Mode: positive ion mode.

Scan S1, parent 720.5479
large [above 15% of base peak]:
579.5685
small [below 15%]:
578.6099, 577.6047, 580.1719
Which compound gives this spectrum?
Tentative composition C39H77NO8P+. The selected precursor is its M+2 isotope peak. RT = 21.1 min

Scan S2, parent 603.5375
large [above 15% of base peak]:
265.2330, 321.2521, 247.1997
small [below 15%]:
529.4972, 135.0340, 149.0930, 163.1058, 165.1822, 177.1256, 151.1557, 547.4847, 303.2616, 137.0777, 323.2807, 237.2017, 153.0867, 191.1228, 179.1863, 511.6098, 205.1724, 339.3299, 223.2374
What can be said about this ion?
Tentative composition C39H71O4+. This scan alone may not settle the call. Some main peaks are unassigned, so the spectrum may be mixed. RT = 21.1 min

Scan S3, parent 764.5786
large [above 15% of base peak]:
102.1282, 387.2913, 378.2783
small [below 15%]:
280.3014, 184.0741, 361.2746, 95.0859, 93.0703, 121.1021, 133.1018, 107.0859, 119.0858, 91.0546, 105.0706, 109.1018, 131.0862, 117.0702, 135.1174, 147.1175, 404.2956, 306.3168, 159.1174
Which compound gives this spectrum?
Small ions: 121.1021 C9H13+, 102.1282 C6H16N+, 95.0859 C7H11+, 93.0703 C7H9+. RT = 21.4 min

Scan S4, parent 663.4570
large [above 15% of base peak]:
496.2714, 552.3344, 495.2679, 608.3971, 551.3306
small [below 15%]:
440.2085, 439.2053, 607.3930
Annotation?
Likely Tris(2,4-di-tert-butylphenyl)phosphate, CC(C)(C)c1ccc(OP(=O)(Oc2ccc(C(C)(C)C)cc2C(C)(C)C)Oc2ccc(C(C)(C)C)cc2C(C)(C)C)c(C(C)(C)C)c1 (C42H63O4P, [M+H]+). RT = 21.4 min

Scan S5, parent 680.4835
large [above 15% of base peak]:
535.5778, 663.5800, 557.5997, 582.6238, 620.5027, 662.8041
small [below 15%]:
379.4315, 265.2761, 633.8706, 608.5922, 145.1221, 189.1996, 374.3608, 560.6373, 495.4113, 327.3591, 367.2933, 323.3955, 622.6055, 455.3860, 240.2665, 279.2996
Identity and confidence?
Composition C42H67NO4P+; not identified further. Another ion of the same compound would help confirm this. Some main peaks are unassigned, so the spectrum may be mixed. RT = 21.4 min

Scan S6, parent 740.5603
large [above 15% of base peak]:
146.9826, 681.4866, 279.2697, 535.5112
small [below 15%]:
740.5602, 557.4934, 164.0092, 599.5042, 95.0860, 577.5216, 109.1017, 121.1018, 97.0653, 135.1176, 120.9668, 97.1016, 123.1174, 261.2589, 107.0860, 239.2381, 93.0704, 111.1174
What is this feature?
Likely formula C40H80NO7P ([M+Na]+, ion C40H80NNaO7P+). (p = 0.88). RT = 21.4 min.
Peak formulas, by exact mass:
  95.0860 C7H11+
  97.0653 C6H9O+
  109.1017 C8H13+
  121.1018 C9H13+
  135.1176 C10H15+
  146.9826 C2H5NaO4P+
  164.0092 C2H8NNaO4P+
  279.2697 C19H35O+
  535.5112 C35H67O3+
  557.4934 C35H66NaO3+
  681.4866 C37H71NaO7P+ (loss of C3H9N)
  740.5602 C40H80NNaO7P+ (precursor)

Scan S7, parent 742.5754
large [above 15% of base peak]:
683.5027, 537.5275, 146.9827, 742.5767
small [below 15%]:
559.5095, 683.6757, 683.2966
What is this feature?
Tentative composition C40H82NNaO7P+. Class: Glycerophospholipids. This scan alone may not settle the call. (p = 0.70). RT = 21.6 min.
Peak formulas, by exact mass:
  146.9827 C2H5NaO4P+
  537.5275 C35H69O3+
  559.5095 C35H68NaO3+
  683.5027 C37H73NaO7P+ (loss of C3H9N)
  742.5767 C40H82NNaO7P+ (precursor)

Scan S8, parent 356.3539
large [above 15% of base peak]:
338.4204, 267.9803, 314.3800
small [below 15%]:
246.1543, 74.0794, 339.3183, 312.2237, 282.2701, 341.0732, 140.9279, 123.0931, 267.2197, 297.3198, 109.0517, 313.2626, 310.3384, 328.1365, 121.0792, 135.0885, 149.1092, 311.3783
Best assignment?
Composition C22H46NO2+; not identified further. This scan alone may not settle the call. Some main peaks are unassigned, so the spectrum may be mixed. RT = 21.6 min

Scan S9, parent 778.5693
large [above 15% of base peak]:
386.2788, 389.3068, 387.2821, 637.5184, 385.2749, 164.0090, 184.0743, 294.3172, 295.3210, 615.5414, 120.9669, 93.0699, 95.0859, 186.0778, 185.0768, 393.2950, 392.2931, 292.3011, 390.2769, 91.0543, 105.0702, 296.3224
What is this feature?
Small ions: 105.0702 C8H9+, 95.0859 C7H11+. RT = 21.7 min

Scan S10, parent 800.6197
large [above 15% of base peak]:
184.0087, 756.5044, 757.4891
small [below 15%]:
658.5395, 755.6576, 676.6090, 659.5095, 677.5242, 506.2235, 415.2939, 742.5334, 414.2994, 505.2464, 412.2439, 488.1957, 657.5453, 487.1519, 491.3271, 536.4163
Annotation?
Composition C45H87NO8P+; not identified further. This scan alone may not settle the call. Some main peaks are unassigned, so the spectrum may be mixed. RT = 21.7 min

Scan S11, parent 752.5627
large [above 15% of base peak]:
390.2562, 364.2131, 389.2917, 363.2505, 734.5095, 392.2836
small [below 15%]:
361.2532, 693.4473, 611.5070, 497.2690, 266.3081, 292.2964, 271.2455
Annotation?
Likely the lipid PE 38:3 (C43H80NO8P, [M+H-H2O]+). RT = 21.8 min

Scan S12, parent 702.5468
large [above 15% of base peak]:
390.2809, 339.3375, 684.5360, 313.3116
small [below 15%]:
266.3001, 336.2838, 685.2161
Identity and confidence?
Tentative composition C39H77NO7P+. Some main peaks are unassigned, so the spectrum may be mixed. RT = 21.9 min

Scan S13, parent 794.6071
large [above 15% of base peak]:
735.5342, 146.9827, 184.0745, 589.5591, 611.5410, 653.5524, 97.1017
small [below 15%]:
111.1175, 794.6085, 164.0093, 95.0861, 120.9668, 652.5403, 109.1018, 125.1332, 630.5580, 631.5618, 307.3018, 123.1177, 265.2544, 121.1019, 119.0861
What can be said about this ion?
Tentatively the lipid PC O-36:2 (C44H86NO7P, [M+Na]+). (p = 0.64). RT = 21.9 min.
Peak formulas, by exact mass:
  95.0861 C7H11+
  97.1017 C7H13+
  109.1018 C8H13+
  111.1175 C8H15+
  125.1332 C9H17+
  146.9827 C2H5NaO4P+
  164.0093 C2H8NNaO4P+
  589.5591 C39H73O3+
  611.5410 C39H72NaO3+
  735.5342 C41H77NaO7P+ (loss of C3H9N)
  794.6085 C44H86NNaO7P+ (precursor)

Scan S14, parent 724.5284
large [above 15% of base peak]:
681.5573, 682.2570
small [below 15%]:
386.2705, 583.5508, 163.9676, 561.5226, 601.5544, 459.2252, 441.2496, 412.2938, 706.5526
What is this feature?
Composition C39H76NNaO7P+; not identified further. This scan alone may not settle the call. RT = 21.9 min

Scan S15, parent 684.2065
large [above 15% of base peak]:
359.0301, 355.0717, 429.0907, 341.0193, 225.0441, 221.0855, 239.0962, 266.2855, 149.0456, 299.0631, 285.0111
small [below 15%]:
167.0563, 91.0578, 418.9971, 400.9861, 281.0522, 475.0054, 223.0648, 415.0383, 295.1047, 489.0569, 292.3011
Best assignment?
Reads as siloxane background ion. (p = 0.95). RT = 21.9 min

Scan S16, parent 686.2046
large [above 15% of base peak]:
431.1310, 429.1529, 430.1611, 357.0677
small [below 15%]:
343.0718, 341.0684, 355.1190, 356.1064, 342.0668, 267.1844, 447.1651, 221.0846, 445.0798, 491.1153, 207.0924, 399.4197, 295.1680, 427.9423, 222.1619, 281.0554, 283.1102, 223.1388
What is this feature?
Reads as siloxane background ion. This scan alone may not settle the call. (p = 0.93). RT = 21.9 min

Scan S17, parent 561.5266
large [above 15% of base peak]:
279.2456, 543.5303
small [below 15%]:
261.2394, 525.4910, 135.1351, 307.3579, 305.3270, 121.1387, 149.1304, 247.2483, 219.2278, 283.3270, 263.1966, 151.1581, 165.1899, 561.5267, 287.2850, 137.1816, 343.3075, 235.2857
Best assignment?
Tentative composition C37H69O3+. This scan alone may not settle the call. Some main peaks are unassigned, so the spectrum may be mixed. RT = 22.0 min

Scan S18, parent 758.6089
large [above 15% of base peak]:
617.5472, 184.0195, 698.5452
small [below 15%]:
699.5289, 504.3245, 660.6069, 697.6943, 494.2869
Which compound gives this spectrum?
Tentative composition C43H85NO7P+. This scan alone may not settle the call. RT = 22.1 min

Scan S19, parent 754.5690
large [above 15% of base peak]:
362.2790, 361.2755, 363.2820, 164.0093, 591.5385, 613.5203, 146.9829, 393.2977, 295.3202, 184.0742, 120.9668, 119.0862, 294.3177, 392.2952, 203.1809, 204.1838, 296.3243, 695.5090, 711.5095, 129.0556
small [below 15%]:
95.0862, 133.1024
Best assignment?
Small ions: 129.0556 C6H9O3+, 119.0862 C9H11+, 95.0862 C7H11+. RT = 22.1 min

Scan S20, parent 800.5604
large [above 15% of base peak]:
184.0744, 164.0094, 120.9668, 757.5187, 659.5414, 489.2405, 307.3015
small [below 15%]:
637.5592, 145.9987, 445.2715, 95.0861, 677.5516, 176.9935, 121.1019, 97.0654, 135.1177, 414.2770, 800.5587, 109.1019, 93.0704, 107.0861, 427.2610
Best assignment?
Tentative composition C45H80NNaO7P+. Class: Glycerophospholipids. (p = 0.74). RT = 22.1 min.
Peak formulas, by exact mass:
  93.0704 C7H9+
  95.0861 C7H11+
  97.0654 C6H9O+
  109.1019 C8H13+
  121.1019 C9H13+
  135.1177 C10H15+
  145.9987 C2H6NNaO3P+
  164.0094 C2H8NNaO4P+
  176.9935 C3H7NaO5P+
  307.3015 C21H39O+
  414.2770 C20H42NNaO4P+
  445.2715 C21H43NaO6P+
  489.2405 C25H39NaO6P+
  637.5592 C43H73O3+
  757.5187 C43H75NaO7P+ (loss of C2H5N)
  800.5587 C45H80NNaO7P+ (precursor)

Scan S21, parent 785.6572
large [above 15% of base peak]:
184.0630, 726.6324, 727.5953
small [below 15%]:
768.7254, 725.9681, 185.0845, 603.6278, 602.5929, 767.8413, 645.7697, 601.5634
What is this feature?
Tentative composition C45H90N2O6P+. RT = 22.3 min

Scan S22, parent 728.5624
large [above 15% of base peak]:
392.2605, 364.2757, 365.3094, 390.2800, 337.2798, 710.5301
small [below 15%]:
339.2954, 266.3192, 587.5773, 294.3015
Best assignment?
Likely formula C41H78NO7P ([M+H]+, ion C41H79NO7P+). (p = 0.80). RT = 22.3 min.
Peak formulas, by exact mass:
  365.3094 C26H39N+•
  390.2800 C20H41NO4P+
  392.2605 C26H34NO2+
  710.5301 C41H75O7P+•

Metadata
Organism or sample type: Homo sapiens
Instrument: LTQ Orbitrap Velos
Sample: time: 48 h; strain: HEK293T; material: cells; treatment: viral protein NSP11 plasmid
Dataset: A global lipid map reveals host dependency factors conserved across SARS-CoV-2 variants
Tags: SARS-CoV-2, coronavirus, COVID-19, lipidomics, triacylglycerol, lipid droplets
